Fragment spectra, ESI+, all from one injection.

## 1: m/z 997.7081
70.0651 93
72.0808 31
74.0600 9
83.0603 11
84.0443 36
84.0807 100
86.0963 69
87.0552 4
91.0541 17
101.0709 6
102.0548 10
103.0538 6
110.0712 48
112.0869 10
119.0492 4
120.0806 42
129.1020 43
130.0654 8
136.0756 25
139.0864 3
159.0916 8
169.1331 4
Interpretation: Small ions: 159.0916 C10H11N2+, 136.0756 C8H10NO+, 130.0654 C9H8N+, 129.1020 C6H13N2O+, 120.0806 C8H10N+, 112.0869 C5H10N3+, 110.0712 C5H8N3+, 103.0538 C8H7+, 102.0548 C4H8NO2+, 101.0709 C4H9N2O+, 91.0541 C7H7+, 86.0963 C5H12N+, 84.0807 C5H10N+, 84.0443 C4H6NO+, 83.0603 C4H7N2+, 74.0600 C3H8NO+, 72.0808 C4H10N+, 70.0651 C4H8N+. Retention time: 361 s.

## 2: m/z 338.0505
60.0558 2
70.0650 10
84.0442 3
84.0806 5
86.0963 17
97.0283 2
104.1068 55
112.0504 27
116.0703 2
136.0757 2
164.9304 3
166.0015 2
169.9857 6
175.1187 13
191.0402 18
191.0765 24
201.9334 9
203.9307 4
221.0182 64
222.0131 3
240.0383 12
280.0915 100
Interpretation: Small ions: 112.0504 C4H6N3O+, 104.1068 C5H14NO+, 86.0963 C5H12N+, 70.0650 C4H8N+. Retention time: 19 s.

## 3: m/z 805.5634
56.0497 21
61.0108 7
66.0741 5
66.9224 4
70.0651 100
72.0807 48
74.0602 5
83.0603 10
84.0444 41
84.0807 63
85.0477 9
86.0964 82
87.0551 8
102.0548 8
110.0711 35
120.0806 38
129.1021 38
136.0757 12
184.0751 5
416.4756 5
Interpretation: Small ions: 136.0757 C8H10NO+, 129.1021 C6H13N2O+, 120.0806 C8H10N+, 110.0711 C5H8N3+, 102.0548 C4H8NO2+, 87.0551 C3H7N2O+, 86.0964 C5H12N+, 84.0807 C5H10N+, 84.0444 C4H6NO+, 83.0603 C4H7N2+, 74.0602 C3H8NO+, 72.0807 C4H10N+, 70.0651 C4H8N+, 56.0497 C3H6N+. Retention time: 358 s.

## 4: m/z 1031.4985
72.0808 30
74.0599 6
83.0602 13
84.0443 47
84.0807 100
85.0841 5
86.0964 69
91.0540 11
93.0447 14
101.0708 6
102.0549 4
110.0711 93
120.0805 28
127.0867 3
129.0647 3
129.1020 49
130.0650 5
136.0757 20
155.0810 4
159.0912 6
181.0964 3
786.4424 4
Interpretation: Small ions: 159.0912 C10H11N2+, 136.0757 C8H10NO+, 129.1020 C6H13N2O+, 120.0805 C8H10N+, 110.0711 C5H8N3+, 101.0708 C4H9N2O+, 93.0447 C5H5N2+, 91.0540 C7H7+, 86.0964 C5H12N+, 84.0807 C5H10N+, 84.0443 C4H6NO+, 83.0602 C4H7N2+, 74.0599 C3H8NO+, 72.0808 C4H10N+. Retention time: 372 s.

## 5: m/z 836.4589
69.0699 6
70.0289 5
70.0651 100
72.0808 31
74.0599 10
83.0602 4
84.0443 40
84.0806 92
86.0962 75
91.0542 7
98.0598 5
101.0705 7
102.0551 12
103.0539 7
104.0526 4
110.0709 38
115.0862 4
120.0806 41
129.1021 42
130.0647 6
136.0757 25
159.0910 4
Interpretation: Small ions: 136.0757 C8H10NO+, 130.0647 C9H8N+, 129.1021 C6H13N2O+, 120.0806 C8H10N+, 110.0709 C5H8N3+, 103.0539 C8H7+, 102.0551 C4H8NO2+, 101.0705 C4H9N2O+, 91.0542 C7H7+, 86.0962 C5H12N+, 84.0806 C5H10N+, 84.0443 C4H6NO+, 74.0599 C3H8NO+, 72.0808 C4H10N+, 70.0651 C4H8N+, 70.0289 C3H4NO+, 69.0699 C5H9+. Retention time: 362 s.

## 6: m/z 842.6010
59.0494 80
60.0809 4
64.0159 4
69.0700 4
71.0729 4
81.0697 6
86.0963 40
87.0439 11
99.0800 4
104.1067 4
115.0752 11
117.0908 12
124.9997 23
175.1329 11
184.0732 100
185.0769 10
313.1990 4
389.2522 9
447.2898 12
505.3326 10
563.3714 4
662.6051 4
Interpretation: Tentative composition C48H86NNaO7P+. This ion alone may not settle the call. Estimated probability 0.71. Retention time: 240 s.
Assigned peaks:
- 59.0494: C3H7O+
- 60.0809: C3H10N+
- 81.0697: C6H9+
- 86.0963: C5H12N+
- 87.0439: C4H7O2+
- 104.1067: C5H14NO+
- 115.0752: C6H11O2+
- 117.0908: C6H13O2+
- 175.1329: C9H19O3+
- 447.2898: C30H39O3+
- 505.3326: C29H48NO4P+•

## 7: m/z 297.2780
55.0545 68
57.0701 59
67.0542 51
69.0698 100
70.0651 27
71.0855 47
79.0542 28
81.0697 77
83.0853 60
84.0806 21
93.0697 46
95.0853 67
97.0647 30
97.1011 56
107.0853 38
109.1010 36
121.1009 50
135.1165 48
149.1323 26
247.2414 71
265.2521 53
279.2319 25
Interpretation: Mass differences fit CH4O to 265.2521. Small ions: 109.1010 C8H13+, 97.1011 C7H13+, 97.0647 C6H9O+, 95.0853 C7H11+, 93.0697 C7H9+, 84.0806 C5H10N+, 83.0853 C6H11+, 81.0697 C6H9+, 79.0542 C6H7+, 71.0855 C5H11+, 70.0651 C4H8N+, 69.0698 C5H9+, 67.0542 C5H7+, 57.0701 C4H9+, 55.0545 C4H7+. Retention time: 51 s.

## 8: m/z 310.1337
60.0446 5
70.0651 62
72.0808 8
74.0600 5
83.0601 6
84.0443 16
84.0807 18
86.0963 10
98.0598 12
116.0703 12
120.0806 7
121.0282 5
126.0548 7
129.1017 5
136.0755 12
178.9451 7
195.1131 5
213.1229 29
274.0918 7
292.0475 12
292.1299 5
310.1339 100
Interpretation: Small ions: 129.1017 C6H13N2O+, 120.0806 C8H10N+, 98.0598 C5H8NO+, 86.0963 C5H12N+, 84.0807 C5H10N+, 84.0443 C4H6NO+, 83.0601 C4H7N2+, 74.0600 C3H8NO+, 72.0808 C4H10N+, 70.0651 C4H8N+, 60.0446 C2H6NO+. Retention time: 33 s.

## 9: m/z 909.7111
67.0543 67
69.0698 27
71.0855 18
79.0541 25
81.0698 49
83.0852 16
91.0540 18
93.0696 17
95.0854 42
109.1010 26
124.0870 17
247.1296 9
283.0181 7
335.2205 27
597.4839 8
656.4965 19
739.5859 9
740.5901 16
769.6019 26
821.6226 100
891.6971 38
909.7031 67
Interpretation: Small ions: 124.0870 C6H10N3+, 109.1010 C8H13+, 95.0854 C7H11+, 93.0696 C7H9+, 91.0540 C7H7+, 83.0852 C6H11+, 81.0698 C6H9+, 79.0541 C6H7+, 71.0855 C5H11+, 69.0698 C5H9+, 67.0543 C5H7+. Retention time: 298 s.

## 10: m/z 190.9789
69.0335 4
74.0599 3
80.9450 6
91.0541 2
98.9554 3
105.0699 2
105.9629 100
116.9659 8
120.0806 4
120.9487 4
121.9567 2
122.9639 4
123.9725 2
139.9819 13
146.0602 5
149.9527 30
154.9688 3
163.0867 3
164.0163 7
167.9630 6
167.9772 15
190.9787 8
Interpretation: Reads as inorganic or metal-containing ion. Estimated probability 0.80. Retention time: 359 s.

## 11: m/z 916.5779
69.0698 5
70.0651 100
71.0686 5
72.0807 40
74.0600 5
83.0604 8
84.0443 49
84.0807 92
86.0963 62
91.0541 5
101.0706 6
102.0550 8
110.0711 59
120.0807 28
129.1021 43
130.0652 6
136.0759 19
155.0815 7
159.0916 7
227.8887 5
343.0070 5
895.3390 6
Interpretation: Small ions: 159.0916 C10H11N2+, 155.0815 C7H11N2O2+, 136.0759 C8H10NO+, 130.0652 C9H8N+, 129.1021 C6H13N2O+, 120.0807 C8H10N+, 110.0711 C5H8N3+, 102.0550 C4H8NO2+, 101.0706 C4H9N2O+, 91.0541 C7H7+, 86.0963 C5H12N+, 84.0807 C5H10N+, 84.0443 C4H6NO+, 83.0604 C4H7N2+, 74.0600 C3H8NO+, 72.0807 C4H10N+, 70.0651 C4H8N+, 69.0698 C5H9+. Retention time: 373 s.

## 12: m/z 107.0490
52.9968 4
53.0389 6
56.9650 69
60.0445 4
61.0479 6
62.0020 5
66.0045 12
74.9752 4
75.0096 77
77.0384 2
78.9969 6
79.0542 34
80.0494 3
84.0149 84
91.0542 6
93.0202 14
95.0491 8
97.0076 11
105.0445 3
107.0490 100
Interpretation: The ion is C7H7O+. Much of the strong signal is not assigned to this ion. Retention time: 116 s.

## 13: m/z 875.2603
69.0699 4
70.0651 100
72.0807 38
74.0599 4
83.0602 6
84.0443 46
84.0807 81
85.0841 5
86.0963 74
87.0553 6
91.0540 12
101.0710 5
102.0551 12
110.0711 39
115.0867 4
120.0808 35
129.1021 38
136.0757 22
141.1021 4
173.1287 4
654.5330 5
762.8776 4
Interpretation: Small ions: 136.0757 C8H10NO+, 129.1021 C6H13N2O+, 120.0808 C8H10N+, 110.0711 C5H8N3+, 102.0551 C4H8NO2+, 91.0540 C7H7+, 87.0553 C3H7N2O+, 86.0963 C5H12N+, 84.0807 C5H10N+, 84.0443 C4H6NO+, 83.0602 C4H7N2+, 72.0807 C4H10N+, 70.0651 C4H8N+. Retention time: 356 s.

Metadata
Source: Mus musculus
Mass spectrometer: Q Exactive
Preparation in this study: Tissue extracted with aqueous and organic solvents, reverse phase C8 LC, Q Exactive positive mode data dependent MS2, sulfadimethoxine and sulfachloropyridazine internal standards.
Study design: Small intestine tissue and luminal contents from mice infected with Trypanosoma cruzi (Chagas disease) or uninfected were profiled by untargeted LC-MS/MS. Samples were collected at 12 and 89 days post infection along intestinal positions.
Material: small intestine tissue
Health: healthy
Distance from anus: 10 cm
Method: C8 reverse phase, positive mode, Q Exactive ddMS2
Setting: ileum
Treatment: uninfected control
Time: 12 days post infection
Study: Mice GIMap Small-Intestine Positive
